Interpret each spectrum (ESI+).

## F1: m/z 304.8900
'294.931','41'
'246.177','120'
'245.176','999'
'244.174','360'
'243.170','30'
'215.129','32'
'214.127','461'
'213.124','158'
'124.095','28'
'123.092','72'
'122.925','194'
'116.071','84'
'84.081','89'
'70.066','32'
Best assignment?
By mass alone: 84.081 C5H10N+. Observed at 0.2 min.

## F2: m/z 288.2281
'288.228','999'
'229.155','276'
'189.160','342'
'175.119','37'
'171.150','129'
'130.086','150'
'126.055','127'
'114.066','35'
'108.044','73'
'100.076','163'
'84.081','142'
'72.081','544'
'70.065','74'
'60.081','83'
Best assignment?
Tentative composition C14H30N3O3+. Confidence 0.58. Observed at 0.3 min.
Peaks: m/z 60.081 C3H10N+; m/z 70.065 C4H8N+; m/z 72.081 C4H10N+; m/z 84.081 C5H10N+; m/z 100.076 C5H10NO+; m/z 108.044 C6H6NO+; m/z 114.066 C4H8N3O+; m/z 126.055 C6H8NO2+; m/z 130.086 C6H12NO2+; m/z 171.150 C9H19N2O+; m/z 189.160 C9H21N2O2+ loss of C5H9NO; m/z 229.155 C11H21N2O3+ loss of C3H9N; m/z 288.228 precursor

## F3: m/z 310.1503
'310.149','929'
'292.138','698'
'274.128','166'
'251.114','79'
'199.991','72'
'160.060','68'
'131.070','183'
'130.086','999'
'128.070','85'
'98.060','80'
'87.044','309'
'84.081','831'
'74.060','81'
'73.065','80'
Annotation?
Tentative composition C12H24NO8+. Confidence 0.69. Observed at 0.3 min.
Peaks: m/z 73.065 C4H9O+; m/z 74.060 C3H8NO+; m/z 84.081 C5H10N+; m/z 87.044 C4H7O2+; m/z 98.060 C5H8NO+; m/z 128.070 C6H10NO2+; m/z 130.086 C6H12NO2+; m/z 131.070 C6H11O3+; m/z 160.060 C6H10NO4+; m/z 274.128 C12H20NO6+ loss of 2 H2O; m/z 310.149 precursor

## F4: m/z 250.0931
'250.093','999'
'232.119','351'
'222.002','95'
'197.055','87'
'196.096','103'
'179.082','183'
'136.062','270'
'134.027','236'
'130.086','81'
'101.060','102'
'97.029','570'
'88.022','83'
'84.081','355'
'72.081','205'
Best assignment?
Tentative composition C10H12N5O3+. May be an in-source fragment. Confidence 0.52. Observed at 0.3 min.
Peaks: m/z 97.029 C5H5O2+; m/z 101.060 C5H9O2+; m/z 136.062 C5H6N5+; m/z 179.082 C9H11N2O2+ loss of CHN3O; m/z 196.096 C8H12N4O2+•; m/z 197.055 C6H7N5O3+•; m/z 250.093 precursor

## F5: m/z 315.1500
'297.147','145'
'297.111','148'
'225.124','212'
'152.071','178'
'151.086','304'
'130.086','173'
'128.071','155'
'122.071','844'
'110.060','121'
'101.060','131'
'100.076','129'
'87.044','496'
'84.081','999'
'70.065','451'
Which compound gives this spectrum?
By mass alone: 152.071 C8H10NO2+, 130.086 C6H12NO2+, 128.071 C6H10NO2+, 122.071 C6H8N3+, 110.060 C6H8NO+, 101.060 C5H9O2+, 100.076 C5H10NO+, 87.044 C4H7O2+, 84.081 C5H10N+, 70.065 C4H8N+. Possible markers: 84.081 (lysine or pipecolate immonium), 70.065 (proline immonium). Observed at 0.3 min.

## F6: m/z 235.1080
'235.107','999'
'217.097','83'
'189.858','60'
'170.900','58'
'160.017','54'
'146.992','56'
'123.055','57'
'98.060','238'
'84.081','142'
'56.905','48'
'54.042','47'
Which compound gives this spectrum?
Likely formula C12H14N2O3 ([M+H]+, ion C12H15N2O3+). Confidence 0.71. Observed at 0.5 min.
Peaks: m/z 84.081 C5H10N+; m/z 98.060 C5H8NO+; m/z 123.055 C6H7N2O+; m/z 217.097 C12H13N2O2+ loss of H2O; m/z 235.107 precursor

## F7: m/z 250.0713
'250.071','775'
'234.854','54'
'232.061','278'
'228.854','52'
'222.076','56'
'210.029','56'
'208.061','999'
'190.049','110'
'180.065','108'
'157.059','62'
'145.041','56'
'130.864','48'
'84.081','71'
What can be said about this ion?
Likely formula C12H11NO5 ([M+H]+, ion C12H12NO5+). Confidence 0.83. Observed at 0.6 min.
Peaks: m/z 180.065 C9H10NO3+ loss of C3H2O2; m/z 190.049 C10H8NO3+ loss of C2H4O2; m/z 208.061 C10H10NO4+ loss of C2H2O; m/z 222.076 C11H12NO4+ loss of CO; m/z 232.061 C12H10NO4+ loss of H2O; m/z 250.071 precursor

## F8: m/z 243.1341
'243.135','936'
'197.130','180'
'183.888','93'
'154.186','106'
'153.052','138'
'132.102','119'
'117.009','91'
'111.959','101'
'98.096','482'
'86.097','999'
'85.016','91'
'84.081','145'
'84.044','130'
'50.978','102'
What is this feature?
Tentative composition C11H19N2O4+. Class: Carboxylic acids and derivatives. Confidence 0.74. Observed at 0.6 min.
Candidates for C11H18N2O4 [M+H]+, with the chance of each: Pyroglutamylleucine, CC(C)CC(NC(=O)C1CCC(=O)N1)C(=O)O: 0.07; CC1OC(=O)C(C(C)C)N(C)C(=O)CNC1=O (in silico): 0.05; something else: 0.88
Peaks: m/z 84.044 C4H6NO+; m/z 84.081 C5H10N+; m/z 86.097 C5H12N+; m/z 98.096 C6H12N+; m/z 132.102 C6H14NO2+; m/z 243.135 precursor

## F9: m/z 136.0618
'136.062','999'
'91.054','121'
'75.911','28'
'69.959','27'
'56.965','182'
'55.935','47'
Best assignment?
Tentative composition C5H6N5+. Observed at 0.9 min.

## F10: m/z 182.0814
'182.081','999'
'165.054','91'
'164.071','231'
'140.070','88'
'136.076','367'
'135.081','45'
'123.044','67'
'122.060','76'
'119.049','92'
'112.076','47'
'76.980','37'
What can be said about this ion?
Tentative composition C9H12NO3+. A better scan would help confirm this. Confidence 0.78. Observed at 2.2 min.
Peaks: m/z 112.076 C6H10NO+ loss of C3H2O2; m/z 119.049 C8H7O+ loss of CH5NO2; m/z 122.060 C7H8NO+ loss of C2H4O2; m/z 123.044 C7H7O2+ loss of C2H5NO; m/z 136.076 C8H10NO+ loss of CH2O2; m/z 140.070 C7H10NO2+ loss of C2H2O; m/z 164.071 C9H10NO2+ loss of H2O; m/z 165.054 C9H9O3+ loss of NH3; m/z 182.081 precursor

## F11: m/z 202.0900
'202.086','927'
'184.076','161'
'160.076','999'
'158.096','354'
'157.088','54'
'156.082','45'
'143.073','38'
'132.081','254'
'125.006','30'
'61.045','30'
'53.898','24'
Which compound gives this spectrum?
No confident match or formula. Observed at 2.3 min.

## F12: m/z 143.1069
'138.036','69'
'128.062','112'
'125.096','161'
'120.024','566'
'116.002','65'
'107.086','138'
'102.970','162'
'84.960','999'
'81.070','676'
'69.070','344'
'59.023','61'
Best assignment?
Likely formula C8H14O2 ([M+H]+, ion C8H15O2+). Some main peaks are unassigned, so the spectrum may be mixed. Observed at 2.5 min.

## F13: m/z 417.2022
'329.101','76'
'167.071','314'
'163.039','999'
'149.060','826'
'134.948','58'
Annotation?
Tentative formulas, best first: C20H34O7P+, score 0.10. By mass alone: 167.071 C9H11O3+. Observed at 2.5 min.

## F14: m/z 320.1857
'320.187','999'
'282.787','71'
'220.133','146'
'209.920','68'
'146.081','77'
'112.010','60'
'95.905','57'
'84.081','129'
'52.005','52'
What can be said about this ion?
Likely formula C18H25NO4 ([M+H]+, ion C18H26NO4+). Confidence 0.77. Observed at 2.6 min.
Peaks: m/z 84.081 C5H10N+; m/z 146.081 C6H12NO3+; m/z 220.133 C13H18NO2+; m/z 320.187 precursor

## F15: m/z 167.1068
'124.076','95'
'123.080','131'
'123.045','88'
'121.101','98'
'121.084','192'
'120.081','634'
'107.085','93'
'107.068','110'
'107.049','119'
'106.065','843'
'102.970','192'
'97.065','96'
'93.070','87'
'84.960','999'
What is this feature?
By mass alone: 124.076 C7H10NO+, 123.080 C8H11O+, 123.045 C7H7O2+, 121.101 C9H13+, 120.081 C8H10N+, 107.085 C8H11+, 107.049 C7H7O+, 106.065 C7H8N+, 97.065 C6H9O+, 93.070 C7H9+. Possible markers: 120.081 (phenylalanine immonium). Observed at 3.1 min.

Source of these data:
Sample origin: Mus musculus
MS platform: Q Exactive
Time: day 62
Strain: C57BL/6N
Treatment: vehicle (borate-buffered saline)
Setting: normal light:dark cycle
Material: feces
Social defeat: SD
Latitude and longitude as deposited: 40.10 N, 107.25 W
Method: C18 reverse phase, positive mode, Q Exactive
Dataset: ONR Primary - Stool
Accession: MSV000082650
